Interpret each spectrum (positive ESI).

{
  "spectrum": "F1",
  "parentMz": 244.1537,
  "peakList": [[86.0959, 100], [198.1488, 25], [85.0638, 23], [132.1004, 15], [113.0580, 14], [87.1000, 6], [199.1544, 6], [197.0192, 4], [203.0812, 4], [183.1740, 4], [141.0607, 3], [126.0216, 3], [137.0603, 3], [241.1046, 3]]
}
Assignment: Composition C12H22NO4+; not identified further. This scan alone may not settle the call. Confidence 0.96. tR 3.4 min.
Peak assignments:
  198.1488 C11H20NO2+ (CH2O2 lost)
  132.1004 C6H14NO2+
  86.0959 C5H12N+
  85.0638 C5H9O+

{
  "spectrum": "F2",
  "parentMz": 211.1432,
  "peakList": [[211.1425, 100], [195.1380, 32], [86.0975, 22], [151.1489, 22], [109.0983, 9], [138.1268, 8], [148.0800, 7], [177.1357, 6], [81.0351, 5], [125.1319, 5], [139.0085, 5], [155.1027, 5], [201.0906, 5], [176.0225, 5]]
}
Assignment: Tentative composition C11H19N2O2+. tR 3.7 min.

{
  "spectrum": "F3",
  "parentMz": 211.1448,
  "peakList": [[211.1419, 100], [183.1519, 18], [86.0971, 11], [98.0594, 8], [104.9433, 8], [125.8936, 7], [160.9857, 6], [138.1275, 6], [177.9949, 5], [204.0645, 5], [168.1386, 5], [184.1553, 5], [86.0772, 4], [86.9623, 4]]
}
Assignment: Composition C11H19N2O2+; not identified further. This scan alone may not settle the call. tR 4.2 min.

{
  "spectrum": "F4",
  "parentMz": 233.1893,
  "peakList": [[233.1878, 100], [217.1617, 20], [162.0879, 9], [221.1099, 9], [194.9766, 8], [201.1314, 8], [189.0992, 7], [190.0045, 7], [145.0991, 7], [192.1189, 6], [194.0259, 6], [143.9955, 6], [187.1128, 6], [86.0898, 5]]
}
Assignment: Composition C16H25O+; not identified further. This scan alone may not settle the call. tR 4.2 min.

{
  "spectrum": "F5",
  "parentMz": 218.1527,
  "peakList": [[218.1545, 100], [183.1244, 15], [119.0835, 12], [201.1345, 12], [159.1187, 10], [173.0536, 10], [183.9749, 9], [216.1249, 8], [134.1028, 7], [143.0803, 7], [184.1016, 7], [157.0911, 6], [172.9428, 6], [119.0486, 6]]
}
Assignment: Composition C14H20NO+; not identified further. This scan alone may not settle the call. tR 3.5 min.

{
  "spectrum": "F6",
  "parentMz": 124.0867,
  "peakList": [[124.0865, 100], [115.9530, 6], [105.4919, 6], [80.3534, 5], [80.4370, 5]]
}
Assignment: Tentative composition C6H10N3+. This scan alone may not settle the call. tR 6.4 min.

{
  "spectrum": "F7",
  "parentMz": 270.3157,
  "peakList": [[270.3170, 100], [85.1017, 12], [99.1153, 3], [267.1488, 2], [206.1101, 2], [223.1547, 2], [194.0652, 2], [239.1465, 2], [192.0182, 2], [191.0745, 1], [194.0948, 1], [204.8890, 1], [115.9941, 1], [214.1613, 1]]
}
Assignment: Fragments with one fitting formula: 99.1153 C7H15+, 85.1017 C6H13+. tR 5.2 min.

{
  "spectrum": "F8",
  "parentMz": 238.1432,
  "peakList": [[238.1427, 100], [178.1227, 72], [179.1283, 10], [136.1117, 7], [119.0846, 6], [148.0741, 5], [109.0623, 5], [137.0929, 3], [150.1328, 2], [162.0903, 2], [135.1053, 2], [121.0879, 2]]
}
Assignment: Likely formula C13H19NO3 ([M+H]+, ion C13H20NO3+). Confidence 0.84. tR 3.4 min.
Peak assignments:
  238.1427 C13H20NO3+ precursor
  178.1227 C11H16NO+ (C2H4O2 lost)
  148.0741 C9H10NO+ (C4H10O2 lost)
  136.1117 C9H14N+
  119.0846 C9H11+

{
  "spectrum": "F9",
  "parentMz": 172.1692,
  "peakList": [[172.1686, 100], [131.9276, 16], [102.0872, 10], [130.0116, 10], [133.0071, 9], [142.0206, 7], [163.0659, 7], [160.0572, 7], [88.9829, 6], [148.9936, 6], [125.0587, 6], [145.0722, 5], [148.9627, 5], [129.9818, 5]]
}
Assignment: Tentative composition C10H22NO+. tR 3.7 min.

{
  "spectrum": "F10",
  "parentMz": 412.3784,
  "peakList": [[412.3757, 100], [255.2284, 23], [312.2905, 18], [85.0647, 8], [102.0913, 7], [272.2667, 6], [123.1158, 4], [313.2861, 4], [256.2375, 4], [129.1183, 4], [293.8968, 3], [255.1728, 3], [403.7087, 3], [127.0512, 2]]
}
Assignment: Tentative composition C25H50NO3+. tR 4.6 min.

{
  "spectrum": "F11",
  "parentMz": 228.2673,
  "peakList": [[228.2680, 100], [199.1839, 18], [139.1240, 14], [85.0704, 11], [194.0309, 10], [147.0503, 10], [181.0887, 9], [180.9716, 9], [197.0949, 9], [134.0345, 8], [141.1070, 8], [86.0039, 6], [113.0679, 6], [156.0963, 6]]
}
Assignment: Tentative composition C15H34N+. This scan alone may not settle the call. tR 4.3 min.

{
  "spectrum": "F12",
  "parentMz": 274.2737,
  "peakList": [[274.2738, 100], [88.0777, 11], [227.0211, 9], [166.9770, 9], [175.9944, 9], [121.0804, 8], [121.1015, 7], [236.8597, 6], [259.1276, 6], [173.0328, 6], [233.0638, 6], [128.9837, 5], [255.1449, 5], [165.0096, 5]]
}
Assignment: Tentative composition C16H36NO2+. tR 3.4 min.

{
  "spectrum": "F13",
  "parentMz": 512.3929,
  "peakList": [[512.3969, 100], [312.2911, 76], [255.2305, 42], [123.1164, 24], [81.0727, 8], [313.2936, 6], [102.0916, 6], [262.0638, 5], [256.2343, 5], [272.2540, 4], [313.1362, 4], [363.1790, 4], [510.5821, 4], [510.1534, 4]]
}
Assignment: Fragments with one fitting formula: 123.1164 C9H15+, 102.0916 C5H12NO+. tR 4.7 min.

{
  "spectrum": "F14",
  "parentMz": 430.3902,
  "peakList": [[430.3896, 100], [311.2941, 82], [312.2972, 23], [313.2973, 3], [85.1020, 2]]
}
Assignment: [M]+ of C25H52NO4; a weak lead is bis(2-hydroxyethyl)-methyl-(2-octadecanoyloxyethyl)azanium, CCCCCCCCCCCCCCCCCC(=O)OCC[N+](C)(CCO)CCO or something close to it. Confidence 0.62. tR 5.4 min.
Peak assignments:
  430.3896 C25H52NO4+ precursor
  311.2941 C20H39O2+
Chance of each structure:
  bis(2-hydroxyethyl)-methyl-(2-octadecanoyloxyethyl)azanium, CCCCCCCCCCCCCCCCCC(=O)OCC[N+](C)(CCO)CCO as [M]+ 0.62
  2-(2-prop-2-enoxyethoxy)ethyl octadecanoate, C=CCOCCOCCOC(=O)CCCCCCCCCCCCCCCCC as [M+NH4]+ 0.04
  2-[2-[2-(methylamino)ethoxy]ethoxy]ethyl octadecanoate, CCCCCCCCCCCCCCCCCC(=O)OCCOCCOCCNC as [M+H]+ 0.03
  none of these 0.31

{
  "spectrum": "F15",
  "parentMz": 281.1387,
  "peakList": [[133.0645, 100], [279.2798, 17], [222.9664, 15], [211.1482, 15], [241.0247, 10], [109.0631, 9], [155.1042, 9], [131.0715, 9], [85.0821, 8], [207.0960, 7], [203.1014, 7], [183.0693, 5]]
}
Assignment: Tentative composition C15H21O5+. Confidence 0.61. tR 4.5 min.
Peak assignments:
  133.0645 C9H9O+

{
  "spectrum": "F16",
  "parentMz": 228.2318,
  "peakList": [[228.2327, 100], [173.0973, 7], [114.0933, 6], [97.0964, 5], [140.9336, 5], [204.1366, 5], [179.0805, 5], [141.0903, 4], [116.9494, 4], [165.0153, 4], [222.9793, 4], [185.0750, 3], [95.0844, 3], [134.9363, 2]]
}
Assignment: Composition C14H30NO+; not identified further. This scan alone may not settle the call. tR 5.3 min.

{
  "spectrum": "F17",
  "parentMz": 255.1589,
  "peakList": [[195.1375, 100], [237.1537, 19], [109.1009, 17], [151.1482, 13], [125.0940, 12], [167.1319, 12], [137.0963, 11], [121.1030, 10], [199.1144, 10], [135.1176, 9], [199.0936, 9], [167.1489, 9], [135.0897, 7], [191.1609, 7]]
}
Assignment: Tentative composition C14H23O4+. Confidence 0.80. tR 3.4 min.
Peak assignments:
  195.1375 C12H19O2+ (C2H4O2 lost)
  151.1482 C11H19+
  137.0963 C9H13O+
  109.1009 C8H13+

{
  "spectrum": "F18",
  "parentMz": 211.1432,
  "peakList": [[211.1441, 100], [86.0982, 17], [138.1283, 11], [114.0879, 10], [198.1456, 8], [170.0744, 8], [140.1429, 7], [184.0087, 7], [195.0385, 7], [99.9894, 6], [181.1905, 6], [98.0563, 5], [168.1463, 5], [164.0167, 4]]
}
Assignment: Tentative composition C11H19N2O2+. tR 5.1 min.

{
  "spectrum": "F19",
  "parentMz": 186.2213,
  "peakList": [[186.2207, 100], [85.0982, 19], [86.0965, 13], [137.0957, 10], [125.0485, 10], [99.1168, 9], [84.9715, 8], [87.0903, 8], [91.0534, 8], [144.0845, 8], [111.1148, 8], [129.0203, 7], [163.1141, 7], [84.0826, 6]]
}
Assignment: Tentative composition C12H28N+. tR 3.4 min.

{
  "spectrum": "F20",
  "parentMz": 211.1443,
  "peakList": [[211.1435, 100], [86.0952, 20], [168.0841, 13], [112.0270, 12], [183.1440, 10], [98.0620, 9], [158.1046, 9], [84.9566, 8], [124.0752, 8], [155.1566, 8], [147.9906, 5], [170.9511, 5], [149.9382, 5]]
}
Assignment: Likely formula C11H18N2O2 ([M+H]+, ion C11H19N2O2+). tR 5.9 min.

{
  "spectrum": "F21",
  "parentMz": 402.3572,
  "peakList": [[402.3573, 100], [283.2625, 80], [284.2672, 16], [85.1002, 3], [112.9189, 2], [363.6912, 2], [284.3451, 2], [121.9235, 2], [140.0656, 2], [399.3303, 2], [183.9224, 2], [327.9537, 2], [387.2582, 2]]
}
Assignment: Tentative composition C23H48NO4+. This scan alone may not settle the call. Confidence 0.83. tR 4.8 min.
Peak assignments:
  402.3573 C23H48NO4+ precursor
  283.2625 C18H35O2+
  85.1002 C6H13+

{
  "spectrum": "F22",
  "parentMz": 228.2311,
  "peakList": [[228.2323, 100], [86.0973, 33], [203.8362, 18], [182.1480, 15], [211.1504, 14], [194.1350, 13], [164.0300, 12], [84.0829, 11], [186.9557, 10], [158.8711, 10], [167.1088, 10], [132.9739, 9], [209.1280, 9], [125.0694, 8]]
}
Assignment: Composition C14H30NO+; not identified further. This scan alone may not settle the call. tR 6.3 min.

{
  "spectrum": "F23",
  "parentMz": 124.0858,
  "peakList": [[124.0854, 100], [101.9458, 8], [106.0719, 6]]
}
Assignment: Composition C6H10N3+; not identified further. This scan alone may not settle the call. tR 5.8 min.

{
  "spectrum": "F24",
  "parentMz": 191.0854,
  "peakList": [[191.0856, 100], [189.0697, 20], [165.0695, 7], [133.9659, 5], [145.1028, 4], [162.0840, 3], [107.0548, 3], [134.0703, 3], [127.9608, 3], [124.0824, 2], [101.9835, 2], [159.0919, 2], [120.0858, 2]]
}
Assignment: Tentative composition C15H11+. tR 4.6 min.

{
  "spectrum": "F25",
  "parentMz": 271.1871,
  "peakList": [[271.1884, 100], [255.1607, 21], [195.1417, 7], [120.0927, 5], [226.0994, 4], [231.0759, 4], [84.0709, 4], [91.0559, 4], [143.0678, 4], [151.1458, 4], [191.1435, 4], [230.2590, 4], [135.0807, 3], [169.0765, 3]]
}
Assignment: No confident match or formula. tR 3.4 min.

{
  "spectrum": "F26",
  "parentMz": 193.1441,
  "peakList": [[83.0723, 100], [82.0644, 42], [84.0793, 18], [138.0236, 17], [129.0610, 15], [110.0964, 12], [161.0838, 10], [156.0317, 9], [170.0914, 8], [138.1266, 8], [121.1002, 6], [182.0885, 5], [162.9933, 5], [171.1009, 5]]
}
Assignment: Tentative composition C10H17N4+. Confidence 0.59. tR 3.5 min.
Peak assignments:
  138.1266 C9H16N+ (CHN3 lost)
  110.0964 C7H12N+ (C3H5N3 lost)
  84.0793 C5H10N+
  82.0644 C5H8N+

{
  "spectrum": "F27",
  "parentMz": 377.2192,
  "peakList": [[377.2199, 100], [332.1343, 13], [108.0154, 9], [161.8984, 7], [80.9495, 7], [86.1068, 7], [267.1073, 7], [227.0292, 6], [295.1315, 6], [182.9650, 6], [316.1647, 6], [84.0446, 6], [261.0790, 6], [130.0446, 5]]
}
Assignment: Tentative composition C22H30N2NaO2+. This ion alone may not settle the call. tR 3.6 min.

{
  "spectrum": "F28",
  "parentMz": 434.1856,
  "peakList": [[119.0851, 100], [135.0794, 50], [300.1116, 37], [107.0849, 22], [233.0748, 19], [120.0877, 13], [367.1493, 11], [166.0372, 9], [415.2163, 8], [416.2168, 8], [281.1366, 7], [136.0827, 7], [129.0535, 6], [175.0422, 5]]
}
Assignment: Fragments with one fitting formula: 119.0851 C9H11+, 107.0849 C8H11+. tR 4.0 min.

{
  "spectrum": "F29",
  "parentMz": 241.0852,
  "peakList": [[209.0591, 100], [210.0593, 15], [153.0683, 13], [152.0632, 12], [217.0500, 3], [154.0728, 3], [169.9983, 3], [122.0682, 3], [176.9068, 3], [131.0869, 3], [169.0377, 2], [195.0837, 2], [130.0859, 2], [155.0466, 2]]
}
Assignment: Composition C15H13O3+; not identified further. This scan alone may not settle the call. Confidence 0.96. tR 3.6 min.
Peak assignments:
  209.0591 C14H9O2+ (CH4O lost)
  153.0683 C12H9+ (C3H4O3 lost)

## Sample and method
Source given for the study: Homo sapiens
Mass spectrometer: maXis
This injection: extract: SPE, 100% methanol elution; strain: Streptococcus parasanguinis F0449; setting: aerobic; material: culture supernatant; method: C18 reverse phase, positive ESI, maXis Impact HD; medium: reinforced clostridial medium
Title: HMP cultures full set
MassIVE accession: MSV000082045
